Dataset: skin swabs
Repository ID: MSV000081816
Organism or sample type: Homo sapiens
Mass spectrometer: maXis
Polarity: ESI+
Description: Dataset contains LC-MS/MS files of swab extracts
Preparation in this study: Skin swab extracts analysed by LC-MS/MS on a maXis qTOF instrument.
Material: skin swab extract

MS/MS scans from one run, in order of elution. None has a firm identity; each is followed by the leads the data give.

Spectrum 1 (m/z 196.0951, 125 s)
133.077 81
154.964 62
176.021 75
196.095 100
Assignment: Ion formula C8H15NNaO3+; adduct and structure open. This ion alone may not settle the call.

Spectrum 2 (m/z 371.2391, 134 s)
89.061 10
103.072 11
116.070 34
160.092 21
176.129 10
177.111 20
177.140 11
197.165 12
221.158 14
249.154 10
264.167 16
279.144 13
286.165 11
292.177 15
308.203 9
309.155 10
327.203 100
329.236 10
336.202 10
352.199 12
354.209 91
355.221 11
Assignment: Tentative composition C15H35N2O8+. This ion alone may not settle the call. Estimated probability 0.57.
Peak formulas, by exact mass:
- 89.061 C4H9O2+
- 116.070 C5H10NO2+
- 176.129 C8H18NO3+ loss of C7H17NO5
- 177.111 C8H17O4+ loss of C7H18N2O4
- 177.140 C11H17N2+ loss of C4H18O8
- 197.165 C11H21N2O+ loss of C4H14O7
- 279.144 C12H23O7+ loss of C3H12N2O
- 286.165 C14H24NO5+ loss of CH11NO3
- 292.177 C13H26NO6+ loss of C2H9NO2
- 308.203 C14H30NO6+ loss of CH5NO2
- 327.203 C14H31O8+ loss of CH4N2
- 336.202 C15H30NO7+ loss of H2O + NH3
- 354.209 C15H32NO8+ loss of NH3

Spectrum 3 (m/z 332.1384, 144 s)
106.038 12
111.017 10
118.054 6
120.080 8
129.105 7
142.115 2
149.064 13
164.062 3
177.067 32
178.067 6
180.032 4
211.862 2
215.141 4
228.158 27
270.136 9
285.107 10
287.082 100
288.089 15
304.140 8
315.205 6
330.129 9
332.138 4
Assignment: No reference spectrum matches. Formula: undetermined. Precursor loses C2H7N to 287.082. Low-mass fragments fit 111.017 C4H3N2O2+.

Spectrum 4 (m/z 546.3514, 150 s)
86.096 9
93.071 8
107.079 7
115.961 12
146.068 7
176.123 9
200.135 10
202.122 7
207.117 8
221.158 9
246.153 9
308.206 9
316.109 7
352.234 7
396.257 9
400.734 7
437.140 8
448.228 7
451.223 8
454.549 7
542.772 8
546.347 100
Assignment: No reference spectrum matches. Formula: undetermined. Low-mass fragments fit 93.071 C7H9+, 86.096 C5H12N+. Often a marker: 86.096 (leucine or isoleucine immonium); isomers are possible.

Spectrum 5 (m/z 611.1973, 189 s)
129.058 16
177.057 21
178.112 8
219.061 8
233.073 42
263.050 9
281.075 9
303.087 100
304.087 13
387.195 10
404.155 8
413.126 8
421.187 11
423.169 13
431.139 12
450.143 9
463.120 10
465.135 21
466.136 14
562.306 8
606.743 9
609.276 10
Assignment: [M+H]+ of C28H34O15; a weak lead is Hesperidin, COc1ccc(C2CC(=O)c3c(O)cc(OC4OC(COC5OC(C)C(O)C(O)C5O)C(O)C(O)C4O)cc3O2)cc1O or something close to it. Likely class: Flavonoids. Estimated probability 0.55.
Ranked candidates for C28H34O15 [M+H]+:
- Hesperidin, COc1ccc(C2CC(=O)c3c(O)cc(OC4OC(COC5OC(C)C(O)C(O)C5O)C(O)C(O)C4O)cc3O2)cc1O 0.25
- Neohesperidin, COc1ccc(C2CC(=O)c3c(O)cc(OC4OC(CO)C(O)C(O)C4OC4OC(C)C(O)C(O)C4O)cc3O2)cc1O 0.06
- COc1cc(O)cc(C2CC(=O)c3c(O)cc(OC4OC(CO)C(O)C(O)C4OC4OC(C)C(O)C(O)C4O)cc3O2)c1 0.05
- Clematin, COc1cc(C2CC(=O)c3c(O)cc(OC4OC(COC5OC(C)C(O)C(O)C5O)C(O)C(O)C4O)cc3O2)ccc1O 0.04
- COc1ccc(C=CC(=O)c2c(O)cc(OC3OC(CO)C(O)C(O)C3OC3OC(C)C(O)C(O)C3O)cc2O)cc1O 0.04
- none of these 0.56
Peak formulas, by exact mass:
- 303.087 C16H15O6+
- 387.195 C26H27O3+
- 431.139 C15H27O14+ loss of C13H8O
- 463.120 C22H23O11+ loss of C6H12O4
- 465.135 C22H25O11+ loss of C6H10O4

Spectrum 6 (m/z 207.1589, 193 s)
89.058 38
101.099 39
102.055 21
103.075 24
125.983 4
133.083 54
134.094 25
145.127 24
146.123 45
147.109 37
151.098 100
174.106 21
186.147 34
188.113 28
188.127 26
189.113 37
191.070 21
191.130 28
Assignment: Tentative composition C10H23O4+.

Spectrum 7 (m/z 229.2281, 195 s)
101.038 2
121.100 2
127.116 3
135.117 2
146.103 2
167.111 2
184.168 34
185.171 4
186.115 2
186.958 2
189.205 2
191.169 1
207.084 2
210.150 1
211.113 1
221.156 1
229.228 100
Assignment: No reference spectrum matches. Ranked ion formulas (unconfirmed): C13H29N2O+ (score 0.10, explains 32%).

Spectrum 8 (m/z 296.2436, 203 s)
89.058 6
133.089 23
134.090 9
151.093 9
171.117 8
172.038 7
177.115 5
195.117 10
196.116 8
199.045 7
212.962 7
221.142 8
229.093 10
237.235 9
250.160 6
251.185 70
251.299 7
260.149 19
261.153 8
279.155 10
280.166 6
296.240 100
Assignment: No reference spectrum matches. Formula: undetermined. Precursor loses C2H7N to 251.185. Low-mass fragments fit 89.058 C4H9O2+.

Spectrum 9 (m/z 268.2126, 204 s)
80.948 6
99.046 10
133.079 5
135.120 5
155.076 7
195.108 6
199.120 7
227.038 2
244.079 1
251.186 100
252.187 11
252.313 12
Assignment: Tentative composition C12H30NO5+. This ion alone may not settle the call. Estimated probability 0.79.
Peak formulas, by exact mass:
- 251.186 C12H27O5+ loss of NH3

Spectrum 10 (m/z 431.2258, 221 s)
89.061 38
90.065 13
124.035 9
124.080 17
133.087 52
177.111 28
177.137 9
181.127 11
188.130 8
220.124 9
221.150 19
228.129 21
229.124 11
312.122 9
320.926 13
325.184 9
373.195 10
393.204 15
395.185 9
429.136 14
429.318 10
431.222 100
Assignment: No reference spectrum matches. Formula: undetermined. Low-mass fragments fit 89.061 C4H9O2+. Often a marker: 89.061 (polyethylene glycol unit); isomers are possible.

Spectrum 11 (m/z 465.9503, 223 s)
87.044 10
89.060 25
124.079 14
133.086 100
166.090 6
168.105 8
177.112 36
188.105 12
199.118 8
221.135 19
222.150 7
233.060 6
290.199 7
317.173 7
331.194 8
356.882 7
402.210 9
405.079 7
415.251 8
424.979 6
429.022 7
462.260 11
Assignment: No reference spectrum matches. Formula: undetermined. Low-mass fragments fit 89.060 C4H9O2+, 87.044 C4H7O2+. Often a marker: 89.060 (polyethylene glycol unit); isomers are possible.

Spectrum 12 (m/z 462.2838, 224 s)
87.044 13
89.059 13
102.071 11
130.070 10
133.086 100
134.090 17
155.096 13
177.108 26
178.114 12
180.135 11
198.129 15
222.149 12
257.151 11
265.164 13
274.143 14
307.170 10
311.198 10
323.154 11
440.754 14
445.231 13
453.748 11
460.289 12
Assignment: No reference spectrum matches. Formula: undetermined. Low-mass fragments fit 89.059 C4H9O2+, 87.044 C4H7O2+.

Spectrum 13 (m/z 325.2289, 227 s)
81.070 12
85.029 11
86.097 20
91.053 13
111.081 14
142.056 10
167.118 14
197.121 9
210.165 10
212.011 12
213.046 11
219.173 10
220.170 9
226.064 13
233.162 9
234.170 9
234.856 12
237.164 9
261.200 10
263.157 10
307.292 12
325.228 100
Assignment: [M]+ of C21H29N2O; best candidate, uncertain: Denatonium, CC[N+](CC)(CC(=O)Nc1c(C)cccc1C)Cc1ccccc1.

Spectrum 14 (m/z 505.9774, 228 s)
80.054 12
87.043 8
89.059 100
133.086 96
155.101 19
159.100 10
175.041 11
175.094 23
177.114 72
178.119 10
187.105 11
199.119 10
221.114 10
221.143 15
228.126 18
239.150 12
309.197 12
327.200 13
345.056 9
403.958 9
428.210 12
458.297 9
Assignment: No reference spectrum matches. Formula: undetermined. Low-mass fragments fit 89.059 C4H9O2+, 87.043 C4H7O2+. Often a marker: 89.059 (polyethylene glycol unit); isomers are possible.

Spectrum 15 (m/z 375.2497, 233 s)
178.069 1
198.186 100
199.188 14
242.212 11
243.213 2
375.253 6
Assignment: [M+H]+ of C18H34N2O6, probably CCCCCCCCCC(=O)NCCN(CCOCC(=O)O)CC(=O)O. Estimated probability 0.71.
Ranked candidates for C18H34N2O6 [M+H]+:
- CCCCCCCCCC(=O)NCCN(CCOCC(=O)O)CC(=O)O 0.71
- none of these 0.29
Peak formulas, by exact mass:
- 198.186 C12H24NO+ (*CCNC(=O)CCCCCCCCC)
- 242.212 C14H28NO2+ loss of C4H7NO4

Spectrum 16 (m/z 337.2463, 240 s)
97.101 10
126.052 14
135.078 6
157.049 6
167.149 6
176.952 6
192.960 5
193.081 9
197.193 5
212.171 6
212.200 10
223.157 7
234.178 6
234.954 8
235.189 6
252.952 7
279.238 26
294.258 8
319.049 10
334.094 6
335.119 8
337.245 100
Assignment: Ion formula C17H34N2NaO3+; adduct and structure open. This ion alone may not settle the call.

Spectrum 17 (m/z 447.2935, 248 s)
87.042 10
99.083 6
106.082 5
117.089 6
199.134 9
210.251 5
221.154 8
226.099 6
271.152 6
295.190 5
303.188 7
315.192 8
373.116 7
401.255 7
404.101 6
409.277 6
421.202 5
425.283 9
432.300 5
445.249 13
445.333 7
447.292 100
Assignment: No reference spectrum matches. Formula: undetermined. Precursor loses C2H6O to 401.255. Low-mass fragments fit 87.042 C4H7O2+.

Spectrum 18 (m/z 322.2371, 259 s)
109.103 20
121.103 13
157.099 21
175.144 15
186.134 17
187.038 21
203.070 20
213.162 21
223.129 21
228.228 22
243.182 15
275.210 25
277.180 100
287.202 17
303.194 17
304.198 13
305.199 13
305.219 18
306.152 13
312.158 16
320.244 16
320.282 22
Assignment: Tentative composition C19H32NO3+. Much of the strong signal is not assigned to this ion.

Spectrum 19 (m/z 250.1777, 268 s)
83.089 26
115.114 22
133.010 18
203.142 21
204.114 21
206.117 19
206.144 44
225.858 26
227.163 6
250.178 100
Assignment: Tentative composition C13H25NNaO2+. This ion alone may not settle the call.

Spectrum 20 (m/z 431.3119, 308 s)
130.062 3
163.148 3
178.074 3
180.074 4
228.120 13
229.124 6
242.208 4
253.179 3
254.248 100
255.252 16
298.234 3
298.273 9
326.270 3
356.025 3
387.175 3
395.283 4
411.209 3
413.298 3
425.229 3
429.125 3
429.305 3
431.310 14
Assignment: [M+H]+ of C22H42N2O6; a weak lead is CCCCCCCCCCCCCC(=O)N(CCO)CCN(CC(=O)O)CC(=O)O or something close to it. Likely class: Carboxylic acids and derivatives. This scan alone may not settle the call. Estimated probability 0.60.
Ranked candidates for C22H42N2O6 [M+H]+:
- CCCCCCCCCCCCCC(=O)N(CCO)CCN(CC(=O)O)CC(=O)O 0.60
- none of these 0.40
Peak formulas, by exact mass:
- 254.248 C16H32NO+ loss of C6H11NO5
- 298.273 C18H36NO2+ loss of C4H7NO4

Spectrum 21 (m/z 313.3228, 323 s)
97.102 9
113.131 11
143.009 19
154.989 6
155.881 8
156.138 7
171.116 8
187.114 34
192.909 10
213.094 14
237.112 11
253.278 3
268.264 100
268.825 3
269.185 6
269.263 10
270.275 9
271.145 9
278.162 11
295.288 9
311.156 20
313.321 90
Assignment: Tentative composition C19H41N2O+. Estimated probability 0.53.
Ranked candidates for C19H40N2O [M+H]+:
- N-[3-(dimethylamino)propyl]tetradecanamide, CCCCCCCCCCCCCC(=O)NCCCN(C)C 0.17
- none of these 0.83
Peak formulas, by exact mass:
- 97.102 C7H13+
- 113.131 C8H17+
- 156.138 C9H18NO+ loss of C10H23N
- 268.264 C17H34NO+ loss of C2H7N
- 313.321 precursor

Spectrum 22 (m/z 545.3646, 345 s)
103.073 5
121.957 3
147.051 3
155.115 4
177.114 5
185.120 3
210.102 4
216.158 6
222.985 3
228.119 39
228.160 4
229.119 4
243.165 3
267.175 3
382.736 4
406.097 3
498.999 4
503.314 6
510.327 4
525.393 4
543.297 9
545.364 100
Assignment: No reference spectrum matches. Formula: undetermined. Precursor loses H2O + NH3 to 510.327, C3H6 to 503.314.
